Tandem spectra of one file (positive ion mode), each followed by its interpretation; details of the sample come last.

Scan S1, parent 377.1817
[m/z:70.0654 relInt:41 id:C4H8N+, m/z:116.0704 relInt:56 id:C5H10NO2+, m/z:120.0807 relInt:100 id:C8H10N+, m/z:196.0604 relInt:30 id:C9H10NO4+ (C9H15N3O lost), m/z:217.0974 relInt:25 id:C12H13N2O2+ (C6H12N2O3 lost), m/z:218.1029 relInt:11, m/z:230.1130 relInt:17 id:C9H16N3O4+ (C9H9NO lost), m/z:245.0918 relInt:15 id:C13H13N2O3+ (C5H12N2O2 lost), m/z:262.1190 relInt:29 id:C13H16N3O3+ (C5H9NO2 lost), m/z:377.1856 relInt:9 id:precursor]
What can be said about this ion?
[M+H]+ of C18H24N4O5; probably Phe-Asn-Pro, NC(=O)CC(NC(=O)C(N)Cc1ccccc1)C(=O)N1CCCC1C(=O)O or a near isomer. Class: Carboxylic acids and derivatives. Estimated probability 0.75. Elutes at 1.7 min.
Structure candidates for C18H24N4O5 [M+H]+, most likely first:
  0.75 Phe-Asn-Pro, NC(=O)CC(NC(=O)C(N)Cc1ccccc1)C(=O)N1CCCC1C(=O)O
  0.25 not listed

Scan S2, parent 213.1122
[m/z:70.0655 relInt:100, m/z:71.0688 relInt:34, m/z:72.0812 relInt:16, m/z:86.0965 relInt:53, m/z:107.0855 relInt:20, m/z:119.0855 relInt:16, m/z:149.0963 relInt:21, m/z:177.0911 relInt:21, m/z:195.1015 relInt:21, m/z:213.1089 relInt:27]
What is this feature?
Mass differences fit H2O to 195.1015, 2 H2O to 177.0911, CH2O2 + H2O to 149.0963. By mass alone: 149.0963 C10H13O+, 119.0855 C9H11+, 107.0855 C8H11+, 72.0812 C4H10N+, 70.0655 C4H8N+. Elutes at 1.7 min.

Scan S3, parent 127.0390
[m/z:55.0184 relInt:9 id:C3H3O+ (C3H4O2 lost), m/z:71.0495 relInt:16 id:C4H7O+ (C2O2 lost), m/z:81.0337 relInt:13 id:C5H5O+ (CH2O2 lost), m/z:81.0701 relInt:23, m/z:83.0493 relInt:8 id:C5H7O+ (CO2 lost), m/z:85.0649 relInt:9, m/z:99.0441 relInt:21 id:C5H7O2+ (CO lost), m/z:109.0285 relInt:15 id:C6H5O2+ (H2O lost), m/z:109.0649 relInt:10, m/z:127.0390 relInt:100 id:precursor]
Identity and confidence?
The ion is C6H7O3+. Estimated probability 0.99. Elutes at 1.7 min.

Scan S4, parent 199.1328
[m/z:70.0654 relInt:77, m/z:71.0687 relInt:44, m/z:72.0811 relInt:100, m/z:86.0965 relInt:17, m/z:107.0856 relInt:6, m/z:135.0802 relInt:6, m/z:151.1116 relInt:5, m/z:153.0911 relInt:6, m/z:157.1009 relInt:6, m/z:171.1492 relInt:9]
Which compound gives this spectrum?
By mass alone: 153.0911 C9H13O2+, 151.1116 C10H15O+, 107.0856 C8H11+. Elutes at 1.7 min.

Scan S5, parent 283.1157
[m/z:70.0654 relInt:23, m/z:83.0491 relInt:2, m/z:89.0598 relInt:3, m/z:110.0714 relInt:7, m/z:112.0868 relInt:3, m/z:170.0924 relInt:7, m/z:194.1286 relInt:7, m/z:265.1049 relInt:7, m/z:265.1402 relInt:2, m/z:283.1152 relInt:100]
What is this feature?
Mass differences fit H2O to 265.1049. By mass alone: 170.0924 C7H12N3O2+, 112.0868 C5H10N3+, 110.0714 C5H8N3+, 89.0598 C4H9O2+, 83.0491 C5H7O+, 70.0654 C4H8N+. Elutes at 1.7 min.

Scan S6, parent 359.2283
[m/z:72.0811 relInt:55 id:C4H10N+, m/z:83.0603 relInt:23 id:C4H7N2+, m/z:86.0965 relInt:100 id:C5H12N+, m/z:132.1021 relInt:62 id:C6H14NO2+, m/z:182.1287 relInt:67 id:C9H16N3O+ (C7H15NO4 lost), m/z:183.1131 relInt:70 id:C9H15N2O2+ (C7H16N2O3 lost), m/z:196.1448 relInt:23 id:C10H18N3O+ (C6H13NO4 lost), m/z:200.1391 relInt:33 id:C9H18N3O2+ (C7H13NO3 lost), m/z:210.1237 relInt:35 id:C10H16N3O2+ (C6H15NO3 lost), m/z:341.2191 relInt:35 id:C16H29N4O4+ (H2O lost)]
Best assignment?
[M+H]+ of C16H30N4O5; a weak lead is Gln-Val-Leu, CC(C)CC(NC(=O)C(NC(=O)C(N)CCC(N)=O)C(C)C)C(=O)O or something close to it. Estimated probability 0.51. Elutes at 1.7 min.
Structure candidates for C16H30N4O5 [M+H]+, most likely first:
  0.33 Gln-Val-Leu, CC(C)CC(NC(=O)C(NC(=O)C(N)CCC(N)=O)C(C)C)C(=O)O
  0.12 Gln-Val-Ile, CCC(C)C(NC(=O)C(NC(=O)C(N)CCC(N)=O)C(C)C)C(=O)O
  0.55 not listed

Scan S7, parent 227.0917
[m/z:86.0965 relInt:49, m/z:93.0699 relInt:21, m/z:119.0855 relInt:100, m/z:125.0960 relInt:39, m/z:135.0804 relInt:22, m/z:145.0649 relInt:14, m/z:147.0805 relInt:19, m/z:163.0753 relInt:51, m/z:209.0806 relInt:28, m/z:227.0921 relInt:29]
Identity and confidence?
Mass differences fit H2O to 209.0806, CH2O2 + H2O to 163.0753. By mass alone: 135.0804 C9H11O+, 125.0960 C8H13O+, 119.0855 C9H11+, 93.0699 C7H9+. Elutes at 1.8 min.

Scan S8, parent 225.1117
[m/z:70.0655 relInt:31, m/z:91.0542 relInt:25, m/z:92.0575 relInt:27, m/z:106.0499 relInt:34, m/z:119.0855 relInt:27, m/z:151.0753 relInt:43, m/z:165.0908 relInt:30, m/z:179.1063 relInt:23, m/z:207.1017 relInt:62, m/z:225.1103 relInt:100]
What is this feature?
Mass differences fit H2O to 207.1017, CH2O2 to 179.1063, C2H4O2 to 165.0908. By mass alone: 151.0753 C9H11O2+, 119.0855 C9H11+, 91.0542 C7H7+, 70.0655 C4H8N+. Elutes at 1.8 min.

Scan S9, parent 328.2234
[m/z:69.0701 relInt:3, m/z:70.0654 relInt:20 id:C4H8N+, m/z:72.0810 relInt:29 id:C4H10N+, m/z:86.0965 relInt:100 id:C5H12N+, m/z:104.0706 relInt:15 id:C4H10NO2+, m/z:116.0706 relInt:100 id:C5H10NO2+, m/z:185.1648 relInt:68 id:C10H21N2O+ (C6H9NO3 lost), m/z:197.1285 relInt:8 id:C10H17N2O2+ (C6H13NO2 lost), m/z:213.1599 relInt:22 id:C11H21N2O2+ (C5H9NO2 lost), m/z:215.1391 relInt:3]
Which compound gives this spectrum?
[M+H]+ of C16H29N3O4; a weak lead is Leu-Val-Pro, CC(C)CC(N)C(=O)NC(C(=O)N1CCCC1C(=O)O)C(C)C or something close to it. Class: Carboxylic acids and derivatives. Estimated probability 0.52. Elutes at 1.8 min.
Structure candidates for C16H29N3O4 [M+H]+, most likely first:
  0.10 Ile-Val-Pro, CCC(C)C(N)C(=O)NC(C(=O)N1CCCC1C(=O)O)C(C)C
  0.08 Val-Ile-Pro, CCC(C)C(NC(=O)C(N)C(C)C)C(=O)N1CCCC1C(=O)O
  0.06 Leu-Val-Pro, CC(C)CC(N)C(=O)NC(C(=O)N1CCCC1C(=O)O)C(C)C
  0.04 Val-Leu-Pro, CC(C)CC(NC(=O)C(N)C(C)C)C(=O)N1CCCC1C(=O)O
  0.72 not listed

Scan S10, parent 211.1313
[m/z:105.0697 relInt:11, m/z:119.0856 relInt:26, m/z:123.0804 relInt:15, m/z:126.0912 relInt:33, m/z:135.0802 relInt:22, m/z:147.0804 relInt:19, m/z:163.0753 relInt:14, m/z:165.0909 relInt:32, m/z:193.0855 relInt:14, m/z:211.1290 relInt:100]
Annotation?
By mass alone: 135.0802 C9H11O+, 123.0804 C8H11O+, 119.0856 C9H11+, 105.0697 C8H9+. Elutes at 1.8 min.

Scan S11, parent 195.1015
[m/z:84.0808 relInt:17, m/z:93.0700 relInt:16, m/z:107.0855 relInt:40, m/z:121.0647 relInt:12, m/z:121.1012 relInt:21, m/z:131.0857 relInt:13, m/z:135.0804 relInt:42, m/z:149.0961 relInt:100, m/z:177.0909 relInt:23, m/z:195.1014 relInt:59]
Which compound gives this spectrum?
Mass differences fit H2O to 177.0909, CH2O2 to 149.0961, C2H4O2 to 135.0804, CH2O2 + H2O to 131.0857. By mass alone: 149.0961 C10H13O+, 135.0804 C9H11O+, 131.0857 C10H11+, 121.0647 C8H9O+, 107.0855 C8H11+, 93.0700 C7H9+, 84.0808 C5H10N+. Elutes at 1.8 min.

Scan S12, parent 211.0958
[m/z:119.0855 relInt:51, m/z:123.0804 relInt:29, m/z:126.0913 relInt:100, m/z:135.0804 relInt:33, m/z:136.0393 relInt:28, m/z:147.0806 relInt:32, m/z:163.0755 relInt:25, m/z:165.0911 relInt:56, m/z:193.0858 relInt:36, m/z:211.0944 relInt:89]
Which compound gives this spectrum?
Mass differences fit H2O to 193.0858, CH2O2 to 165.0911, CH2O2 + H2O to 147.0806. By mass alone: 165.0911 C10H13O2+, 135.0804 C9H11O+, 123.0804 C8H11O+, 119.0855 C9H11+. Elutes at 1.8 min.

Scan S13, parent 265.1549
[m/z:55.0548 relInt:6 id:C4H7+, m/z:72.0811 relInt:100 id:C4H10N+ (C10H11NO3 lost), m/z:84.0446 relInt:2, m/z:91.0543 relInt:2, m/z:120.0807 relInt:18 id:C8H10N+ (C6H11NO3 lost), m/z:130.0499 relInt:10 id:C5H8NO3+ (C9H13N lost), m/z:136.0756 relInt:2, m/z:166.0862 relInt:13 id:C9H12NO2+ (C5H9NO lost), m/z:177.0544 relInt:2, m/z:265.1522 relInt:3 id:precursor]
What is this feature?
[M+H]+ of C14H20N2O3; probably Valylphenylalanine, CC(C)C(N)C(=O)NC(Cc1ccccc1)C(=O)O or a near isomer. Class: Carboxylic acids and derivatives. Estimated probability 0.72. Elutes at 1.9 min.
Structure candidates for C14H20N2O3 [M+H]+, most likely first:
  0.72 Valylphenylalanine, CC(C)C(N)C(=O)NC(Cc1ccccc1)C(=O)O
  0.28 not listed

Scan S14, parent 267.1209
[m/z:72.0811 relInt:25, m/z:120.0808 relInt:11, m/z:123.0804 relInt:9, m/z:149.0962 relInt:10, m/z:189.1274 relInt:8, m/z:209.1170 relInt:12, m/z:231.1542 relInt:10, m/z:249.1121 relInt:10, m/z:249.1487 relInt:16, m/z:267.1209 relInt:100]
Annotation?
By mass alone: 149.0962 C10H13O+, 123.0804 C8H11O+, 120.0808 C8H10N+, 72.0811 C4H10N+. Elutes at 1.9 min.

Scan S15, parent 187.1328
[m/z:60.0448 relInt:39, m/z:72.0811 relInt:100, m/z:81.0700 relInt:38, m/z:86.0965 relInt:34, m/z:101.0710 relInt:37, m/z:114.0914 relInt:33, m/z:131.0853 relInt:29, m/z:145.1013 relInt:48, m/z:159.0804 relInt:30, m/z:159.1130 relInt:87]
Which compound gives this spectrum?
By mass alone: 159.1130 C7H15N2O2+, 114.0914 C6H12NO+, 81.0700 C6H9+. Elutes at 1.9 min.

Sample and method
Source given for the study: environmental samples
MS platform: Q Exactive
Method: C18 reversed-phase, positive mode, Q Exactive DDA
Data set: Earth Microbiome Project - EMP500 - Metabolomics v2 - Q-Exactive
